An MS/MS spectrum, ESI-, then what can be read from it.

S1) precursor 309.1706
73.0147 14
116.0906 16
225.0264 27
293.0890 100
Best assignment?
Best ion formula, uncertain: C17H25O5-. Another ion of the same compound would help confirm this. Much of the strong signal is not assigned to this ion. The spectrum may be mixed. Eluted at 129 s. CE 30.

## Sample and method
Organism or sample type: Caenorhabditis elegans
Acquired on: Thermo Orbitrap ID-X Tribrid
Study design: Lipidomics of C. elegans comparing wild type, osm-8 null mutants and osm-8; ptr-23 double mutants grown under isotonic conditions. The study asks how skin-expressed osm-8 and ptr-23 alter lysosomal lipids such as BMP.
Medium: NGM plates with OP50, 51 mM NaCl
Material: whole worms (day 1 adults)
Time: day 1 adult
Method: negative mode lipidomics, C18
Genotype: osm-8(dr170) mutant
Title: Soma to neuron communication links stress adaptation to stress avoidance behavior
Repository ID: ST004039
